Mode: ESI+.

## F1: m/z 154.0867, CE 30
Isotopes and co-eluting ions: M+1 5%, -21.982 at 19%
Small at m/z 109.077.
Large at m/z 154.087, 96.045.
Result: Composition C8H12NO2+; not identified further. This scan alone may not settle the call. Observed at 372 s.
Annotated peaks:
  96.045: C5H6NO+
  154.087: C8H12NO2+ precursor

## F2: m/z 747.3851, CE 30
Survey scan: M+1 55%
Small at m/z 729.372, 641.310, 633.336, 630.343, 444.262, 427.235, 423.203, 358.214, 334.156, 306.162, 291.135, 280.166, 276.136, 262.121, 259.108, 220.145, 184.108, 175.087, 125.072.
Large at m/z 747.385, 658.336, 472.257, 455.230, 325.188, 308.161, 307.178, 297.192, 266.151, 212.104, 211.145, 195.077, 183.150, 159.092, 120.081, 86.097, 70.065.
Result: C38H51N8O8+; most likely C38H50N8O8 as [M+H]+. No structure assigned. Observed at 379 s.
Annotated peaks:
  70.065: C4H8N+
  86.097: C5H12N+
  120.081: C8H10N+
  125.072: C6H9N2O+
  159.092: C10H11N2+
  175.087: C10H11N2O+
  183.150: C10H19N2O+
  184.108: C8H14N3O2+
  195.077: C9H11N2O3+
  211.145: C11H19N2O2+
  212.104: C9H14N3O3+
  220.145: C12H18N3O+
  259.108: C14H15N2O3+
  266.151: C13H20N3O3+
  276.136: C14H18N3O3+
  280.166: C14H22N3O3+
  291.135: C15H19N2O4+
  306.162: C19H20N3O+
  307.178: C15H23N4O3+
  308.161: C15H22N3O4+
  334.156: C20H20N3O2+
  358.214: C20H28N3O3+
  455.230: C24H31N4O5+
  472.257: C24H34N5O5+
  633.336: C29H45N8O8+
  641.310: C35H41N6O6+
  658.336: C35H44N7O6+
  747.385: C38H51N8O8+ precursor

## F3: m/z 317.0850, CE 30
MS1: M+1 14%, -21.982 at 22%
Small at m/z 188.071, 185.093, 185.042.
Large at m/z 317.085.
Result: C11H18NaO9+; most likely C11H18O9 as [M+Na]+. No structure assigned. Class: Organooxygen compounds. This ion alone may not settle the call. Observed at 350 s.
Annotated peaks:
  185.042: C6H10NaO5+
  317.085: C11H18NaO9+ precursor

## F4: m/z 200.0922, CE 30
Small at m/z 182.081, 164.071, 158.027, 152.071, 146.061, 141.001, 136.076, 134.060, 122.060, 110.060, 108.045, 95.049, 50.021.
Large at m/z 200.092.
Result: C9H14NO4+; most likely C9H13NO4 as [M+H]+. No structure assigned. Observed at 350 s.
Annotated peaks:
  95.049: C6H7O+
  108.045: C6H6NO+
  110.060: C6H8NO+
  122.060: C7H8NO+
  134.060: C8H8NO+
  136.076: C8H10NO+
  146.061: C9H8NO+
  152.071: C8H10NO2+
  164.071: C9H10NO2+
  182.081: C9H12NO3+
  200.092: C9H14NO4+ precursor

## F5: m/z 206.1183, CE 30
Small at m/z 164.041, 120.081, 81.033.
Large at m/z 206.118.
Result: Best ion formula, uncertain: C12H16NO2+. This ion alone may not settle the call. Observed at 301 s.

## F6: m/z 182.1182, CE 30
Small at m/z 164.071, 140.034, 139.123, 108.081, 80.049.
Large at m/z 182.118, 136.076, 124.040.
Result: C10H16NO2+; most likely C10H15NO2 as [M+H]+. No structure assigned. The spectrum may be mixed. Observed at 394 s.
Annotated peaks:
  80.049: C5H6N+
  108.081: C7H10N+
  124.040: C6H6NO2+
  136.076: C8H10NO+
  182.118: C10H16NO2+ precursor

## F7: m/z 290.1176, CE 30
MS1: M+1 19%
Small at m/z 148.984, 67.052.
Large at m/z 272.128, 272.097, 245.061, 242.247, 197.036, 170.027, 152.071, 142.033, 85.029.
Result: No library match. Formula: undetermined. Mass differences fit C2H7N to 245.061. By mass alone: 152.071 C8H10NO2+, 85.029 C4H5O2+. Observed at 346 s.

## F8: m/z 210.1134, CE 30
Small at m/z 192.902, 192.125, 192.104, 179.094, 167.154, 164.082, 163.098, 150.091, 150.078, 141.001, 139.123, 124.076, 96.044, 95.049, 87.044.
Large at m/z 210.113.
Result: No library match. Formula: undetermined. Mass differences fit C2H4O2 to 150.091. By mass alone: 163.098 C8H11N4+, 150.091 C9H12NO+, 124.076 C7H10NO+, 95.049 C6H7O+, 87.044 C4H7O2+. Observed at 389 s.

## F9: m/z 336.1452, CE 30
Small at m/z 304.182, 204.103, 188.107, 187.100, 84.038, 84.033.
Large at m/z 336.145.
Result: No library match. Candidate ion formulas, none certain: C17H22NO6+ (score 0.68, explains 64%). If C17H22NO6+: fragment formulas: 204.103 C12H14NO2+, 188.107 C12H14NO+. Mass differences fit C5H8O4 to 204.103. Observed at 369 s.

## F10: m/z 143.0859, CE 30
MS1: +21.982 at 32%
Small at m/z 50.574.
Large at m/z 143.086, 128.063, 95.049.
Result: Composition C11H11+; not identified further. Observed at 378 s.
Annotated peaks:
  128.063: C10H8+•
  143.086: C11H11+ precursor

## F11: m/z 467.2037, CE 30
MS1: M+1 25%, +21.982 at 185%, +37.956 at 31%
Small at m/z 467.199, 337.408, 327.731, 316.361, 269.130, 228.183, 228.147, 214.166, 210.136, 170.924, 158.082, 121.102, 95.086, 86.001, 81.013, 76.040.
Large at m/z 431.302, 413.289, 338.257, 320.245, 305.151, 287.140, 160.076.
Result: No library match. Formula: undetermined. Mass differences fit C6H10O5 to 305.151, C6H12O6 to 287.140. By mass alone: 76.040 C2H6NO2+. Observed at 392 s.

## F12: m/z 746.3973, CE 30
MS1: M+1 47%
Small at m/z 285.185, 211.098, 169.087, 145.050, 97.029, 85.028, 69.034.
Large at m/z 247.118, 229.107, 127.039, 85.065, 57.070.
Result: [M+NH4]+ of C36H56O15; a weak lead is C=C1C2CCC3C4(C)CC(OC5OC(CO)C(OC6OC(CO)C(O)C(O)C6O)C(O)C5OC(=O)CC(C)C)CC(C(=O)O)C4CCC3(C2)C1O or something close to it. Class: Prenol lipids. Observed at 339 s.
Structure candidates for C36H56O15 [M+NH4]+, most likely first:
  C=C1C2CCC3C4(C)CC(OC5OC(CO)C(O)C(OC6OC(CO)C(O)C(O)C6O)C5OC(=O)CC(C)C)CC(C(=O)O)C4CCC3(C2)C1O 0.17
  C=C1C2CCC3C4(C)CC(OC5OC(CO)C(OC6OC(CO)C(O)C(O)C6O)C(O)C5OC(=O)CC(C)C)CC(C(=O)O)C4CCC3(C2)C1O 0.10
  something else 0.73
Annotated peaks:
  57.070: C4H9+
  69.034: C4H5O+
  85.028: C4H5O2+
  85.065: C5H9O+
  97.029: C5H5O2+
  127.039: C6H7O3+
  145.050: C6H9O4+
  211.098: C11H15O4+
  229.107: C11H17O5+
  247.118: C11H19O6+
  285.185: C19H25O2+

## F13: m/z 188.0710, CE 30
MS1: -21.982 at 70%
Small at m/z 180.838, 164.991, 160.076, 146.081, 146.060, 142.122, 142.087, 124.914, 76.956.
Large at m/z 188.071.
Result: Best ion formula, uncertain: C11H10NO2+. Possibly formed in the source. Observed at 314 s.

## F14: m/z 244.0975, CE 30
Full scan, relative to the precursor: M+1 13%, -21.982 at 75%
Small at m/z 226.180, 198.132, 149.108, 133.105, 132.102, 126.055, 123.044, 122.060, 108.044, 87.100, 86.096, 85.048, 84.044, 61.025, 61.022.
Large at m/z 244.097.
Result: Composition C14H14NO3+; not identified further. This scan alone may not settle the call. Observed at 347 s.

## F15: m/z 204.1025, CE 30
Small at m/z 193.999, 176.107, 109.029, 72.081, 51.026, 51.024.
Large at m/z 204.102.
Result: Best ion formula, uncertain: C12H14NO2+. This scan alone may not settle the call. Observed at 306 s.
Structure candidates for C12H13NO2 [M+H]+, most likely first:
  4-hydroxy-1,2,7-trimethylindole-3-carbaldehyde, Cc1ccc(O)c2c(C=O)c(C)n(C)c12 0.10
  something else 0.90
Annotated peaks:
  51.024: C4H3+
  72.081: C4H10N+
  109.029: C6H5O2+
  176.107: C11H14NO+
  204.102: C12H14NO2+ precursor

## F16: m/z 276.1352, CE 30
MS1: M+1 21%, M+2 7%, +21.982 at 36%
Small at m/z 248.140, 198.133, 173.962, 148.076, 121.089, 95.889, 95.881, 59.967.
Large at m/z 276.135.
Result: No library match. Candidate ion formulas, none certain: C14H18N3O3+ (score 0.86, explains 56%). The first would be C14H17N3O3 as [M+H]+. If C14H18N3O3+: assigned ions: 248.140 C13H18N3O2+, 148.076 C9H10NO+. Mass differences fit CO to 248.140. Observed at 360 s.

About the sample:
Organism or sample type: Homo sapiens
Instrument: Thermo Q Exactive Plus Orbitrap
Material: jejunum lumen supernatant
Method: HILIC, positive mode
Time: time point 14
Sample metadata: factor: Time point 14
Dataset: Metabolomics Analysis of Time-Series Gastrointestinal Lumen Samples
